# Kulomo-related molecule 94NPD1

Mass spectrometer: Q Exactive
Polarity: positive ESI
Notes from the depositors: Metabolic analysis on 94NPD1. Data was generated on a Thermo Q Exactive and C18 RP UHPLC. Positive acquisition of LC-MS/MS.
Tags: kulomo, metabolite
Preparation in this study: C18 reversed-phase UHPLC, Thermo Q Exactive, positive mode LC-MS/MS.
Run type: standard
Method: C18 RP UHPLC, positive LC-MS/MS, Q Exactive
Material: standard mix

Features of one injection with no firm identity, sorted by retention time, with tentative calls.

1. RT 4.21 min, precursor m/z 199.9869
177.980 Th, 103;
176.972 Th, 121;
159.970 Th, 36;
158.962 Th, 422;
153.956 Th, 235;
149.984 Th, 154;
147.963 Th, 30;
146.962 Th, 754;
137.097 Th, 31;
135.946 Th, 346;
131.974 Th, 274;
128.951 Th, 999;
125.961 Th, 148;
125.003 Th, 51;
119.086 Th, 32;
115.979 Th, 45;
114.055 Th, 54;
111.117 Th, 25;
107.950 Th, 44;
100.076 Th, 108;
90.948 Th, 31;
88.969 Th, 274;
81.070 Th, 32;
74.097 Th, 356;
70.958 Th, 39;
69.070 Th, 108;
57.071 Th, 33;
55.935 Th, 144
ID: Likely inorganic or metal-containing ion.

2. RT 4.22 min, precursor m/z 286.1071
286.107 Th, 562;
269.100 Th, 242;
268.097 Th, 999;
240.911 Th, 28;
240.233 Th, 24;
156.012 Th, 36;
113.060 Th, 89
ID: Precursor loses H2O to 268.097. Fragment formulas: 268.097 C16H14NO3+, 113.060 C6H9O2+. [M+H]+ of C16H15NO4; a weak lead is Coumarin 343, O=C(O)c1cc2cc3c4c(c2oc1=O)CCCN4CCC3 or something close to it. Likely class: Coumarins and derivatives.
Structure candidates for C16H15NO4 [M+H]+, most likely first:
  Coumarin 343, O=C(O)c1cc2cc3c4c(c2oc1=O)CCCN4CCC3: 44%
  something else: 56%

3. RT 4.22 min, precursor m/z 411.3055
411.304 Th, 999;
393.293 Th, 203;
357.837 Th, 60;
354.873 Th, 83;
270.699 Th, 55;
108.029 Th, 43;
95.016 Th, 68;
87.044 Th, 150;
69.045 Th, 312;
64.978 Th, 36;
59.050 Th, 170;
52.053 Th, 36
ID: By mass alone: 87.044 C4H7O2+, 69.045 C3H5N2+, 59.050 C3H7O+.

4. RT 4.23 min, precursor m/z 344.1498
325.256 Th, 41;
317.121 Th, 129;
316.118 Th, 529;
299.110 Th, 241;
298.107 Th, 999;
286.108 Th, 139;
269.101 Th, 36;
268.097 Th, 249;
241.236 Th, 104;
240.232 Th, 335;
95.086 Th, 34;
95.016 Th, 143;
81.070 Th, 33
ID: Precursor loses C2H4 to 316.118, C2H6O to 298.107. Main product ions: 316.118 C17H18NO5+, 298.107 C17H16NO4+, 286.108 C16H16NO4+, 268.097 C16H14NO3+. Ion C19H22NO5+, likely [M+H]+ of C19H21NO5; structure open.

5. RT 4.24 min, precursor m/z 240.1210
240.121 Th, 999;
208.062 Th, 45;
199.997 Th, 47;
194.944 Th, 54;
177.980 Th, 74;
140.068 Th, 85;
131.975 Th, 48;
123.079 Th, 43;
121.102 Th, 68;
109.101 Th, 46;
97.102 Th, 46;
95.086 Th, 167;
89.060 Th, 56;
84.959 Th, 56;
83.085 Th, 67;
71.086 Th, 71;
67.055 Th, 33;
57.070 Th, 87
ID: By mass alone: 95.086 C7H11+, 71.086 C5H11+, 57.070 C4H9+.

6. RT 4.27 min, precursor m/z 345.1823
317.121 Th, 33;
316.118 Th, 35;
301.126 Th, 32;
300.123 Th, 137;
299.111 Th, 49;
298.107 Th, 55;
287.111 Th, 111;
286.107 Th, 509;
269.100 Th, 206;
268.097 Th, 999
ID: Peaks explained: 286.107 C16H16NO4+, 268.097 C16H14NO3+. Tentative composition C19H25N2O4+.
Structure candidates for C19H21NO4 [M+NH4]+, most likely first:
  CCCOC(=O)c1cccc(N2C(=O)C3C4CCC(C4)C3C2=O)c1: 12%
  CC(C)OC(=O)c1cccc(N2C(=O)C3C4CCC(C4)C3C2=O)c1: 8%
  CC(C)OC(=O)c1cc2cc3c4c(c2oc1=O)CCCN4CCC3: 4%
  something else: 76%

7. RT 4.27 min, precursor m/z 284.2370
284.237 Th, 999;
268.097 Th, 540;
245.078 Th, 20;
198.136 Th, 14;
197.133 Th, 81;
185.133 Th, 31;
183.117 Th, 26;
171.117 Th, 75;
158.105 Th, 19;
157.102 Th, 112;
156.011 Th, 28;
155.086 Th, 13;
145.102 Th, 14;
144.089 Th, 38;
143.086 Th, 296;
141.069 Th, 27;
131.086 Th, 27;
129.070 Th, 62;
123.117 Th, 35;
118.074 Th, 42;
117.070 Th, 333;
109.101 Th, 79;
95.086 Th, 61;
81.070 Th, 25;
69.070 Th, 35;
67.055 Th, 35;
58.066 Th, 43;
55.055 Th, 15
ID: Peaks explained: 143.086 C11H11+, 117.070 C9H9+. Ion formula C20H30N+; adduct and structure open.

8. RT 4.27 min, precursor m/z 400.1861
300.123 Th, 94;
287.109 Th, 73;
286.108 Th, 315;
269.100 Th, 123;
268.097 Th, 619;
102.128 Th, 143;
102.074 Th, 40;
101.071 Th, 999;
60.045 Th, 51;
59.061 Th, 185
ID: Candidate ion formulas, none certain: C21H26N3O5+ 0.63. If right, neutral C21H25N3O5, [M+H]+. Assuming C21H26N3O5+: main product ions: 300.123 C17H18NO4+, 286.108 C16H16NO4+, 268.097 C16H14NO3+, 102.128 C6H16N+, 101.071 C4H9N2O+, 59.061 C2H7N2+.

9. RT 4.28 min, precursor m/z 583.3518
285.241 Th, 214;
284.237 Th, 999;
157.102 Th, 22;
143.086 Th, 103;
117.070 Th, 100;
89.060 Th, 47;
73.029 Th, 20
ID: By mass alone: 143.086 C11H11+, 117.070 C9H9+.

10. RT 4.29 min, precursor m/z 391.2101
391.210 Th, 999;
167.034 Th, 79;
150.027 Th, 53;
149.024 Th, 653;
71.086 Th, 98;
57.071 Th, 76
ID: [M+Na]+ of C20H32O6, probably Cc1cc(CCC(=O)OCCOCCOCCO)cc(C(C)(C)C)c1O. Likely class: Benzene and substituted derivatives. This ion alone may not settle the call.

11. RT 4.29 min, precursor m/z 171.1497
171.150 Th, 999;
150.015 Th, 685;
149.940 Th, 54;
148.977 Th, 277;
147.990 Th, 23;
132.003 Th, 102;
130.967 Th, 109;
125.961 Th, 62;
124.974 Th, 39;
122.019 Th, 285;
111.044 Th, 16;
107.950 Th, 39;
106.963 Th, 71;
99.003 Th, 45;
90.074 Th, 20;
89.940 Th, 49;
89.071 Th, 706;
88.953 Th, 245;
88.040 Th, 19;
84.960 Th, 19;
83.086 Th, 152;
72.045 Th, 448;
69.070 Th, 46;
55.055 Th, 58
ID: Ion formula C9H19N2O+; adduct and structure open. This scan alone may not settle the call.

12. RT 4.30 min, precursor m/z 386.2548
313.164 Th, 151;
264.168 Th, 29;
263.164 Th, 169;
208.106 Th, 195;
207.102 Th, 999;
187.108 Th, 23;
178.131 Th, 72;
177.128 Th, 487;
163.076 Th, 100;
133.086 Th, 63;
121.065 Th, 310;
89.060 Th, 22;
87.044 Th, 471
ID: Main product ions: 207.102 C12H15O3+, 177.128 C12H17O+, 121.065 C8H9O+, 87.044 C4H7O2+. [M+NH4]+ of C20H32O6, probably Cc1cc(CCC(=O)OCCOCCOCCO)cc(C(C)(C)C)c1O. Likely class: Benzene and substituted derivatives.
Structure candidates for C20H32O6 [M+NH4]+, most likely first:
  Cc1cc(CCC(=O)OCCOCCOCCO)cc(C(C)(C)C)c1O: 79%
  something else: 21%

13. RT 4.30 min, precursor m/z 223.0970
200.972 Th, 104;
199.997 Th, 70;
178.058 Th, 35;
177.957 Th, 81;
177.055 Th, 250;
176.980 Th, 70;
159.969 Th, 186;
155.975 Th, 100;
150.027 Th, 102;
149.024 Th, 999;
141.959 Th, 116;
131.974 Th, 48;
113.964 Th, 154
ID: Precursor loses C2H6O to 177.055. Assigned ions: 177.055 C10H9O3+, 149.024 C8H5O3+. [M+H]+ of C12H14O4, probably Diethyl phthalate, CCOC(=O)c1ccccc1C(=O)OCC. Likely class: Benzene and substituted derivatives.
Structure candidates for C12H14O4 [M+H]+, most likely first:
  Diethyl phthalate, CCOC(=O)c1ccccc1C(=O)OCC: 90%
  something else: 10%

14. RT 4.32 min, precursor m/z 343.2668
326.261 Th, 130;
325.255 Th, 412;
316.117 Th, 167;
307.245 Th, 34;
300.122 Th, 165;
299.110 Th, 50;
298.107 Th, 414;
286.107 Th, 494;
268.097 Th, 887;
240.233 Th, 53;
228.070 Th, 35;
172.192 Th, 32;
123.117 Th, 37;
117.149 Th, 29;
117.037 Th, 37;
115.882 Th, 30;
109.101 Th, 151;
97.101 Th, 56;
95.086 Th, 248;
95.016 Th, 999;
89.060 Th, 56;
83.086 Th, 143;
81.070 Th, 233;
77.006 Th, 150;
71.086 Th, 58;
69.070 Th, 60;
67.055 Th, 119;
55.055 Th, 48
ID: Precursor loses H2O to 325.255. By mass alone: 109.101 C8H13+, 95.086 C7H11+, 81.070 C6H9+.

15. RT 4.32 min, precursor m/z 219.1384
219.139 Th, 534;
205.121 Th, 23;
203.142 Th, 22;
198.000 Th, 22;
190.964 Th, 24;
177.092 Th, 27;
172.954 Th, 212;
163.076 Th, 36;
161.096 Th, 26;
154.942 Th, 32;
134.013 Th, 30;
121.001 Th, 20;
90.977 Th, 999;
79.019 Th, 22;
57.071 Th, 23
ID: Tentative composition C14H19O2+. The call may need more than this one scan. Some main peaks are unassigned, so the spectrum may be mixed.

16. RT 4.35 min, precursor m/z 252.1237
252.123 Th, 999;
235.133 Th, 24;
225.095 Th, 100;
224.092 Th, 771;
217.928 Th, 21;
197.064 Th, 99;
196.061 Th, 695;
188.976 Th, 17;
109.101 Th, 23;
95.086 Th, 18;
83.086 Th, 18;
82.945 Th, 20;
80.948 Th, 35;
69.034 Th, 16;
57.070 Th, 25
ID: Precursor loses C2H4 to 224.092, C4H8 to 196.061. Assigned ions: 224.092 C11H14NO4+, 196.061 C9H10NO4+. [M+H]+ of C13H17NO4, probably CCOC(=O)c1cc(C(=O)OCC)c(C)nc1C. Likely class: Pyridines and derivatives.
Structure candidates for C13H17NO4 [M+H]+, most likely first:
  CCOC(=O)c1cc(C(=O)OCC)c(C)nc1C: 71%
  diethyl 2-ethylpyridine-3,5-dicarboxylate, CCOC(=O)c1cnc(CC)c(C(=O)OCC)c1: 8%
  something else: 21%

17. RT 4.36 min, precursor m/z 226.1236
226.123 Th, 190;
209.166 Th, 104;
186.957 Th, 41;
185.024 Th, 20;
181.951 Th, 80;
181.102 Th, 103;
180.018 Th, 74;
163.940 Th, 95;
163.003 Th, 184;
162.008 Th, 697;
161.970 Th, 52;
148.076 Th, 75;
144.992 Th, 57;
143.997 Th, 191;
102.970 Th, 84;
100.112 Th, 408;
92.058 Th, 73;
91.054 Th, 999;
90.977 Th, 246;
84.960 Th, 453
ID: Precursor loses CH3NO to 181.102. Peaks explained: 181.102 C14H13+, 148.076 C9H10NO+, 91.054 C7H7+. Tentative composition C15H16NO+. Some main peaks are unassigned, so the spectrum may be mixed.

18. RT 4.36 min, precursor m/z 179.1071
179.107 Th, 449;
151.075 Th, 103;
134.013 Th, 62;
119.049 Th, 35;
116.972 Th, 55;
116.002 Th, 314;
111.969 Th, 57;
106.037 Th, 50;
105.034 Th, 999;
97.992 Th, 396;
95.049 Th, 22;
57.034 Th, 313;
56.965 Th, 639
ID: Precursor loses C2H4 to 151.075. Fragments: 151.075 C9H11O2+, 105.034 C7H5O+, 57.034 C3H5O+. Ion C11H15O2+, likely [M+H]+ of C11H14O2; structure open.

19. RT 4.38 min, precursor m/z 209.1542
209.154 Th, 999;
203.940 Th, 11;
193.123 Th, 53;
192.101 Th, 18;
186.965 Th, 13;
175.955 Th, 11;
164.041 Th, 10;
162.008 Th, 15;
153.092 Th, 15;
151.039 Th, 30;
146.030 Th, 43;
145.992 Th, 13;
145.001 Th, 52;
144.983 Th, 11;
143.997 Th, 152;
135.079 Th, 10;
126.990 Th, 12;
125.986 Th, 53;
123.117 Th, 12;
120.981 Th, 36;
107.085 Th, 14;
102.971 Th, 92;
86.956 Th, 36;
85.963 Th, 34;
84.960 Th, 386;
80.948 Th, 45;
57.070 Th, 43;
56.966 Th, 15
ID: Tentative composition C13H21O2+. The call may need more than this one scan.
